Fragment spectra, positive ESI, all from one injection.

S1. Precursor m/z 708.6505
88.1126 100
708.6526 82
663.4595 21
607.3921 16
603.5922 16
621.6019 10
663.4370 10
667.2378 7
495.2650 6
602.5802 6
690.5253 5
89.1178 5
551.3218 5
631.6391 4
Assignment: Low-mass fragments fit 88.1126 C5H14N+. Candidate ion formulas, none certain: C44H86NO5+ (score 0.28, explains 38%). tR 8.0 min.

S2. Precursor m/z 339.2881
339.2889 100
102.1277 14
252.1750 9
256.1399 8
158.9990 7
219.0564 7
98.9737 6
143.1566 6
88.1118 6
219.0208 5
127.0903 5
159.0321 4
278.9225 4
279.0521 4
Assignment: Low-mass fragments fit 102.1277 C6H16N+, 88.1118 C5H14N+. tR 8.1 min.

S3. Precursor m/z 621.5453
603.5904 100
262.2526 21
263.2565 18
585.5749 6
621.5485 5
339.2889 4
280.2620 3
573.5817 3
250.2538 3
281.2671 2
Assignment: Ion formula probably C39H73O5+. Much of the strong signal is not assigned to this ion. tR 8.1 min.

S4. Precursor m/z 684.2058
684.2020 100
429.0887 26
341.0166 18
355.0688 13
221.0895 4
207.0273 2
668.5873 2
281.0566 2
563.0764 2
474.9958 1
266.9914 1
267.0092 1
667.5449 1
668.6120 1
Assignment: Likely siloxane background ion. Estimated probability 0.95. tR 8.1 min.

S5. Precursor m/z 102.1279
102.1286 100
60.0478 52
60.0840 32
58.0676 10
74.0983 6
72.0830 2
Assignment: Ion formula probably C6H16N+. Possibly formed in the source. tR 8.1 min.

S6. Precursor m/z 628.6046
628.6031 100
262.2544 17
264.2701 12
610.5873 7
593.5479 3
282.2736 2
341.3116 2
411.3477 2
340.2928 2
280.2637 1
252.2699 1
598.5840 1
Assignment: Composition C42H78NO2+; not identified further. This scan alone may not settle the call. Estimated probability 0.90. tR 8.1 min.
Peak assignments: 628.6031 C42H78NO2+ precursor | 280.2637 C18H34NO+ | 264.2701 C18H34N+ | 262.2544 C18H32N+ | 252.2699 C17H34N+

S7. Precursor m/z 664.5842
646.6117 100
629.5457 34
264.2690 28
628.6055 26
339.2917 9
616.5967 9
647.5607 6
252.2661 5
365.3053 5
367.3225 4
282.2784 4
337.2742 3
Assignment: Composition C41H78NO5+; not identified further. This scan alone may not settle the call. Much of the strong signal is not assigned to this ion. tR 8.2 min.

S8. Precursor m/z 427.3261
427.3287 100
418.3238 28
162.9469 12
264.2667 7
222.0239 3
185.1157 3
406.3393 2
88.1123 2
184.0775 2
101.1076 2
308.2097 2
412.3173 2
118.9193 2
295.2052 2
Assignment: Low-mass fragments fit 101.1076 C5H13N2+, 88.1123 C5H14N+. tR 8.2 min.

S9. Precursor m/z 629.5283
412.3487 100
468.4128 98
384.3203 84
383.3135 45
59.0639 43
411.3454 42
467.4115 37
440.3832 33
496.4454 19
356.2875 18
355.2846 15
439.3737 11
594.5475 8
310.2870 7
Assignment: Composition C39H74KO3+; not identified further. This ion alone may not settle the call. tR 8.2 min.

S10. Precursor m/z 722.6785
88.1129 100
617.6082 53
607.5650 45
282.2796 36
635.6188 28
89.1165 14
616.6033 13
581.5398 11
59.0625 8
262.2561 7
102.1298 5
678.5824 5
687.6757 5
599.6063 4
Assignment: Low-mass fragments fit 88.1129 C5H14N+. Candidate ion formulas, none certain: C44H88N3O4+ (score 0.39, explains 65%). tR 8.3 min.

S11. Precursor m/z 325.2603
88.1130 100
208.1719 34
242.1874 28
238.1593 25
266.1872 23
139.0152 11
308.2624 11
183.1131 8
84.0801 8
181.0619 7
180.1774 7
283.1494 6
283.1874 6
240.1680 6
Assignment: Losses from the precursor: C3H9N to 266.1872. Low-mass fragments fit 88.1130 C5H14N+, 84.0801 C5H10N+. tR 8.3 min.

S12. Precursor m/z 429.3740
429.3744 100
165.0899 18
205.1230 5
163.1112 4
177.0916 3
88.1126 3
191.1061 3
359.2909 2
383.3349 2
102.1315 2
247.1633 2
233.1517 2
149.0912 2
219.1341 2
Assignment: Composition C29H49O2+; not identified further. This scan alone may not settle the call. tR 8.3 min.

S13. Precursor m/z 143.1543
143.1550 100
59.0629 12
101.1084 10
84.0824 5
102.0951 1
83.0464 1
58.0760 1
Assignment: Ion C8H19N2+, likely [M+H]+ of C8H18N2; structure open. tR 8.4 min.

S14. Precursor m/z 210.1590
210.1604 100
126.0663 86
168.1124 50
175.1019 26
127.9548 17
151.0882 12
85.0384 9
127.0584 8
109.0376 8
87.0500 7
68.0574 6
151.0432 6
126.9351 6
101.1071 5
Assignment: Ion formula probably C11H20N3O+. This scan alone may not settle the call. Estimated probability 0.55. tR 8.4 min.
Peak assignments: 210.1604 C11H20N3O+ precursor | 168.1124 C8H14N3O+ (loss of C3H6) | 126.0663 C5H8N3O+ (loss of C6H12) | 101.1071 C5H13N2+ (loss of C6H7NO)

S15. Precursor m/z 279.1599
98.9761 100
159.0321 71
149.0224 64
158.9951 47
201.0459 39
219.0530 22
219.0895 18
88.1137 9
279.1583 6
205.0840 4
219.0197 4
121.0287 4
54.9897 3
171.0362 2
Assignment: Ion formula probably C16H23O4+. Possibly formed in the source. Much of the strong signal is not assigned to this ion. tR 8.4 min.

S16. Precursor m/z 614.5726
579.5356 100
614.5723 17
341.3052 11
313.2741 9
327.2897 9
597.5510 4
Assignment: Ion formula probably C37H76NO5+. tR 8.4 min.
Peak assignments: 614.5723 C37H76NO5+ precursor | 579.5356 C37H71O4+ (loss of H2O + NH3) | 341.3052 C21H41O3+ | 327.2897 C20H39O3+ | 313.2741 C19H37O3+

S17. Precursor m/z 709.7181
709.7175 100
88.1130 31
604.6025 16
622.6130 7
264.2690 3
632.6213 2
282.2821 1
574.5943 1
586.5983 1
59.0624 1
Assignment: Low-mass fragments fit 88.1130 C5H14N+. Candidate ion formulas, none certain: C45H93N2O3+ (score 0.20, explains 51%). tR 8.4 min.

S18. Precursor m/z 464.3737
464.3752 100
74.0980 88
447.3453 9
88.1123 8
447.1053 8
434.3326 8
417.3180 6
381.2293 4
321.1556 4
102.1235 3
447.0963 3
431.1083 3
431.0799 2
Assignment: Ion formula probably C28H50NO4+. This scan alone may not settle the call. tR 8.4 min.

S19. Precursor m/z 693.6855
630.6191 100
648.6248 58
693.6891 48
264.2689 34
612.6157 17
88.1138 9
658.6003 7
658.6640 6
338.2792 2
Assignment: Likely inorganic or metal-containing ion. Estimated probability 0.80. tR 8.5 min.

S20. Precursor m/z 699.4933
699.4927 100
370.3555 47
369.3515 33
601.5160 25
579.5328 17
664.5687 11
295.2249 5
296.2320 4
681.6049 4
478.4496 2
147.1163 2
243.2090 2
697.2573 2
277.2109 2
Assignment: Probably PA 34:0, C37H73O8P, as [M+Na]+. Estimated probability 0.82. tR 8.5 min.
Peak assignments: 699.4927 C37H73NaO8P+ precursor | 601.5160 C37H70NaO4+ (loss of H3PO4) | 579.5328 C35H72NaO4+ (loss of C2HO4P) | 295.2249 C16H32NaO3+ | 147.1163 C11H15+

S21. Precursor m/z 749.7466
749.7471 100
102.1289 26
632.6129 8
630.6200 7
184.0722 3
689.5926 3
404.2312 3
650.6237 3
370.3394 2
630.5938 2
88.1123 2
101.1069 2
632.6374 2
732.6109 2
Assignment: Low-mass fragments fit 102.1289 C6H16N+, 101.1069 C5H13N2+, 88.1123 C5H14N+. Candidate ion formulas, none certain: C48H97N2O3+ (score 0.13, explains 36%). tR 8.5 min.

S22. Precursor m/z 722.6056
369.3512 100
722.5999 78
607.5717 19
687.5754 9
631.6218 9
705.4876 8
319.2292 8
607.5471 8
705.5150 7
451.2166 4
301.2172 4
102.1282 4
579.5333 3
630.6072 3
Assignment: Candidate ion formulas, none certain: C47H80NO4+ (score 0.13, explains 74%). tR 8.5 min.

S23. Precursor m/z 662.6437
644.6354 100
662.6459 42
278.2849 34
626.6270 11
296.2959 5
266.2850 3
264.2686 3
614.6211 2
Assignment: Tentatively the lipid Cer 43:2;O2 (C43H83NO3, [M+H]+). Estimated probability 0.59. tR 8.6 min.
Peak assignments: 662.6459 C43H84NO3+ precursor | 644.6354 C43H82NO2+ (loss of H2O) | 626.6270 C43H80NO+ (loss of 2 H2O) | 296.2959 C19H38NO+ | 278.2849 C19H36N+

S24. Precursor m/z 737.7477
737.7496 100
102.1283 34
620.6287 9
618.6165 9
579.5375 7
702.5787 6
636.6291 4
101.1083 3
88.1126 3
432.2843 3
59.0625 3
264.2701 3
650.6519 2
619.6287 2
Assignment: Low-mass fragments fit 102.1283 C6H16N+, 101.1083 C5H13N2+, 88.1126 C5H14N+. Candidate ion formulas, none certain: C47H97N2O3+ (score 0.14, explains 37%). tR 8.6 min.

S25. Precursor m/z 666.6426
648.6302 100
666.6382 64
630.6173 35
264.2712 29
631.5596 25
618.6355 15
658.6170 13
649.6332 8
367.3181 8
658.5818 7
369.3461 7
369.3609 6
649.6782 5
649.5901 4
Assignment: Probably Cer 42:1;O3, C42H83NO4, as [M+H]+. This scan alone may not settle the call. Estimated probability 0.75. tR 8.7 min.
Peak assignments: 666.6382 C42H84NO4+ precursor | 648.6302 C42H82NO3+ (loss of H2O) | 630.6173 C42H80NO2+ (loss of 2 H2O)

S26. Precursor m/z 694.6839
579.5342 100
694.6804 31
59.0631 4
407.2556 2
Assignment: Likely inorganic or metal-containing ion. Estimated probability 0.80. tR 8.7 min.

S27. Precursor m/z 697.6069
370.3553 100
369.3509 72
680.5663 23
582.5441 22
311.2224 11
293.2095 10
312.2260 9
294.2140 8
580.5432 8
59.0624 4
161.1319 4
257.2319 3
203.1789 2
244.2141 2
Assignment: Likely inorganic or metal-containing ion. This scan alone may not settle the call. Estimated probability 0.77. tR 8.7 min.

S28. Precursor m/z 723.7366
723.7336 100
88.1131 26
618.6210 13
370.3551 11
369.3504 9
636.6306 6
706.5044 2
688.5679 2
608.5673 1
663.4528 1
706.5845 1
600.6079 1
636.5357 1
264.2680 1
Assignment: Low-mass fragments fit 88.1131 C5H14N+. Candidate ion formulas, none certain: C46H95N2O3+ (score 0.28, explains 53%). tR 8.7 min.

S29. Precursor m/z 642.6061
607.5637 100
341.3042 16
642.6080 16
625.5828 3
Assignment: Ion formula probably C39H80NO5+. tR 8.8 min.
Peak assignments: 642.6080 C39H80NO5+ precursor | 607.5637 C39H75O4+ (loss of H2O + NH3) | 341.3042 C21H41O3+

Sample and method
Organism or sample type: Homo sapiens
Material: plasma
Treatment: rest
Clinical group: scleroderma with PAH
Method: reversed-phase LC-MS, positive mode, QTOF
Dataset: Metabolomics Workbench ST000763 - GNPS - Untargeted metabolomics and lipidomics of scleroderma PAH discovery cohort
